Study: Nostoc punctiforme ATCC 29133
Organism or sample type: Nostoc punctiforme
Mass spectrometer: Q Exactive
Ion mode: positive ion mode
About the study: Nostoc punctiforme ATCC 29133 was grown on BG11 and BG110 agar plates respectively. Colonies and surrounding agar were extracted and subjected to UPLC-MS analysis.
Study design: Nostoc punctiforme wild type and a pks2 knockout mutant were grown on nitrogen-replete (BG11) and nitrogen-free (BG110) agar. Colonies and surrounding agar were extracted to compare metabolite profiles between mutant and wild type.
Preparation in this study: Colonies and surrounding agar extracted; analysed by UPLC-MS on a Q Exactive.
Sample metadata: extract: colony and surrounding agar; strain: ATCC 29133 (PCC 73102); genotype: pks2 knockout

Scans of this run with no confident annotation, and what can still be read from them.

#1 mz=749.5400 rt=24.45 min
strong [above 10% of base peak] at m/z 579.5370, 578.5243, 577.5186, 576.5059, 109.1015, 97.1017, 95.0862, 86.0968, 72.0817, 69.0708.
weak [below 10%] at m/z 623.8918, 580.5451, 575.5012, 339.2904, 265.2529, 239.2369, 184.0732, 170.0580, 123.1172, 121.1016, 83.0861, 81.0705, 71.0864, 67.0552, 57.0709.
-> Small ions: 123.1172 C9H15+, 121.1016 C9H13+, 109.1015 C8H13+, 97.1017 C7H13+, 95.0862 C7H11+, 86.0968 C5H12N+, 83.0861 C6H11+, 81.0705 C6H9+, 72.0817 C4H10N+, 71.0864 C5H11+, 69.0708 C5H9+, 67.0552 C5H7+, 57.0709 C4H9+.

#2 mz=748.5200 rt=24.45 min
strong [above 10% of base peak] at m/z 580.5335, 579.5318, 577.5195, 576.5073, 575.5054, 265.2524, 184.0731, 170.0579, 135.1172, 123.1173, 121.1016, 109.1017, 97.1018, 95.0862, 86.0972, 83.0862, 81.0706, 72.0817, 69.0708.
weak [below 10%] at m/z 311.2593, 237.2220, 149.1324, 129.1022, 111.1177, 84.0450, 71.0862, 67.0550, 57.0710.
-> Small ions: 135.1172 C10H15+, 123.1173 C9H15+, 121.1016 C9H13+, 111.1177 C8H15+, 109.1017 C8H13+, 97.1018 C7H13+, 95.0862 C7H11+, 86.0972 C5H12N+, 84.0450 C4H6NO+, 83.0862 C6H11+, 81.0706 C6H9+, 72.0817 C4H10N+, 71.0862 C5H11+, 69.0708 C5H9+, 67.0550 C5H7+, 57.0710 C4H9+.

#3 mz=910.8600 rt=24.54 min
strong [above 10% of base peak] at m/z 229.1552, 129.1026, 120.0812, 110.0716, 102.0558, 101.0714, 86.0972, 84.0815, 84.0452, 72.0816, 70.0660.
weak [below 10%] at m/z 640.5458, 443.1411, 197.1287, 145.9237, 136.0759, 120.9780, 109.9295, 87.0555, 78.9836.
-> Small ions: 120.0812 C8H10N+, 102.0558 C4H8NO2+, 101.0714 C4H9N2O+, 87.0555 C3H7N2O+, 86.0972 C5H12N+, 84.0815 C5H10N+, 84.0452 C4H6NO+, 72.0816 C4H10N+, 70.0660 C4H8N+.

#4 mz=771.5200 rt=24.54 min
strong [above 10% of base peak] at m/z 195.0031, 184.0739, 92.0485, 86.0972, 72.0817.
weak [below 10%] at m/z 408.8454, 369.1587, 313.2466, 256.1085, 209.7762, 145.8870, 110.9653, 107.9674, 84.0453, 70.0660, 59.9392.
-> Small ions: 86.0972 C5H12N+, 84.0453 C4H6NO+, 72.0817 C4H10N+, 70.0660 C4H8N+.

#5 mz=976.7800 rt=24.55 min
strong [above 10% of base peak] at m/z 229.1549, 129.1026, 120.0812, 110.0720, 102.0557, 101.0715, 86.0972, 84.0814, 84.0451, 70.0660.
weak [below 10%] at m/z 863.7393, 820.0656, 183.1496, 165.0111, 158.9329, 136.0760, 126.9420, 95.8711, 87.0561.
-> Small ions: 120.0812 C8H10N+, 102.0557 C4H8NO2+, 101.0715 C4H9N2O+, 87.0561 C3H7N2O+, 86.0972 C5H12N+, 84.0814 C5H10N+, 84.0451 C4H6NO+, 70.0660 C4H8N+.

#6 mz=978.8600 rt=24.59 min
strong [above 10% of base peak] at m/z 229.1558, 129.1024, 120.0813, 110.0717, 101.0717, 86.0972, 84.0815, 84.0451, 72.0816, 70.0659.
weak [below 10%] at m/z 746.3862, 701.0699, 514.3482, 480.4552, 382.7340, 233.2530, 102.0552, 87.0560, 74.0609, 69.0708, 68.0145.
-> Small ions: 120.0813 C8H10N+, 102.0552 C4H8NO2+, 101.0717 C4H9N2O+, 87.0560 C3H7N2O+, 86.0972 C5H12N+, 84.0815 C5H10N+, 84.0451 C4H6NO+, 72.0816 C4H10N+, 70.0659 C4H8N+, 69.0708 C5H9+, 68.0145 C3H2NO+.

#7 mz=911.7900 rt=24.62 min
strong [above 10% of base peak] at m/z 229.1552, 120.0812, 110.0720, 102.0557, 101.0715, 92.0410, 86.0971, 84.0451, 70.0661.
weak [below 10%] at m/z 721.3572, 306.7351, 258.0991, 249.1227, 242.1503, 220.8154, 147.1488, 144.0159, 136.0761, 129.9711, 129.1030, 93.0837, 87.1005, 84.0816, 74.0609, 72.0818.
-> Small ions: 147.1488 C7H19N2O+, 120.0812 C8H10N+, 102.0557 C4H8NO2+, 101.0715 C4H9N2O+, 86.0971 C5H12N+, 84.0816 C5H10N+, 84.0451 C4H6NO+, 74.0609 C3H8NO+, 72.0818 C4H10N+, 70.0661 C4H8N+.

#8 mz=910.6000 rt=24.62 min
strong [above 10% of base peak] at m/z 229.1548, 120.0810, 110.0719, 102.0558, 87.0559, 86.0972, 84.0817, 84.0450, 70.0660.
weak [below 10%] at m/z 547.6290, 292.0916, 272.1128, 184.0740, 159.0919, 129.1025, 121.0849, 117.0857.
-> Small ions: 159.0919 C10H11N2+, 120.0810 C8H10N+, 102.0558 C4H8NO2+, 87.0559 C3H7N2O+, 86.0972 C5H12N+, 84.0817 C5H10N+, 84.0450 C4H6NO+, 70.0660 C4H8N+.

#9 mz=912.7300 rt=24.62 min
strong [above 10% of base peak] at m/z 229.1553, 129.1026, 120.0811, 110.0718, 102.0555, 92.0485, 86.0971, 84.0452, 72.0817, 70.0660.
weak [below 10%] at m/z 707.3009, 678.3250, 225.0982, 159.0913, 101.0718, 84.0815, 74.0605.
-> Small ions: 120.0811 C8H10N+, 102.0555 C4H8NO2+, 101.0718 C4H9N2O+, 86.0971 C5H12N+, 84.0815 C5H10N+, 84.0452 C4H6NO+, 72.0817 C4H10N+, 70.0660 C4H8N+.

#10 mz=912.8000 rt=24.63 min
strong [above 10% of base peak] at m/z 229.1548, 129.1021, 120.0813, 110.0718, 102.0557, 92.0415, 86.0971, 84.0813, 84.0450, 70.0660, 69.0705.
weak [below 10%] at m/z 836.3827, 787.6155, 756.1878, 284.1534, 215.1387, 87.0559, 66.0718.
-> Small ions: 120.0813 C8H10N+, 102.0557 C4H8NO2+, 87.0559 C3H7N2O+, 86.0971 C5H12N+, 84.0813 C5H10N+, 84.0450 C4H6NO+, 70.0660 C4H8N+, 69.0705 C5H9+.

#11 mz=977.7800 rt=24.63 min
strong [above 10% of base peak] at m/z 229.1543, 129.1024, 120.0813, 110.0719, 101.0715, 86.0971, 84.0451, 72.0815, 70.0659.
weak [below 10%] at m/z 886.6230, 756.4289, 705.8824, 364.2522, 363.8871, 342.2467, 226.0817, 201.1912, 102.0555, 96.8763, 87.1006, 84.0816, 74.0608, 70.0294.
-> Small ions: 120.0813 C8H10N+, 102.0555 C4H8NO2+, 101.0715 C4H9N2O+, 86.0971 C5H12N+, 84.0816 C5H10N+, 84.0451 C4H6NO+, 74.0608 C3H8NO+, 72.0815 C4H10N+, 70.0659 C4H8N+.

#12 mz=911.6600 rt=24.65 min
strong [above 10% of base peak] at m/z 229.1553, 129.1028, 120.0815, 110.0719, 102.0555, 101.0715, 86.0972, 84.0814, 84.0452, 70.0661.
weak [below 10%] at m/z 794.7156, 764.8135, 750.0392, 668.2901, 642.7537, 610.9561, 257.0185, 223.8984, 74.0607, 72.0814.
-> Small ions: 120.0815 C8H10N+, 102.0555 C4H8NO2+, 101.0715 C4H9N2O+, 86.0972 C5H12N+, 84.0814 C5H10N+, 84.0452 C4H6NO+, 74.0607 C3H8NO+, 72.0814 C4H10N+, 70.0661 C4H8N+.

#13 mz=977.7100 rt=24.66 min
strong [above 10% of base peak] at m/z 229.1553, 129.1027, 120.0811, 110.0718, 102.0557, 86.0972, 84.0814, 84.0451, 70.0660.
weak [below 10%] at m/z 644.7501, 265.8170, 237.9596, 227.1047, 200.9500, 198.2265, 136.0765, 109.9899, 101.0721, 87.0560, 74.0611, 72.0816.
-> Small ions: 120.0811 C8H10N+, 102.0557 C4H8NO2+, 101.0721 C4H9N2O+, 87.0560 C3H7N2O+, 86.0972 C5H12N+, 84.0814 C5H10N+, 84.0451 C4H6NO+, 74.0611 C3H8NO+, 72.0816 C4H10N+, 70.0660 C4H8N+.

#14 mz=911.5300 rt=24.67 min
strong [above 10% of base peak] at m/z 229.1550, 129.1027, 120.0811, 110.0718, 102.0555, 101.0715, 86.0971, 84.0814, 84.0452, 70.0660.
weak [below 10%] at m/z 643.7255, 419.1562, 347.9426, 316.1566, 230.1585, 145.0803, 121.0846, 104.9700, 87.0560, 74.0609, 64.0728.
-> Small ions: 120.0811 C8H10N+, 102.0555 C4H8NO2+, 101.0715 C4H9N2O+, 87.0560 C3H7N2O+, 86.0971 C5H12N+, 84.0814 C5H10N+, 84.0452 C4H6NO+, 70.0660 C4H8N+.

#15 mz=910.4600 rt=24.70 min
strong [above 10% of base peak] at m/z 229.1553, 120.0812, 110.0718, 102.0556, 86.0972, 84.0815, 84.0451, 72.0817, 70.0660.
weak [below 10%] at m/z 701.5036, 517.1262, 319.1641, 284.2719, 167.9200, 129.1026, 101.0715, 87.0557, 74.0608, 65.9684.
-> Small ions: 120.0812 C8H10N+, 102.0556 C4H8NO2+, 101.0715 C4H9N2O+, 87.0557 C3H7N2O+, 86.0972 C5H12N+, 84.0815 C5H10N+, 84.0451 C4H6NO+, 74.0608 C3H8NO+, 72.0817 C4H10N+, 70.0660 C4H8N+.
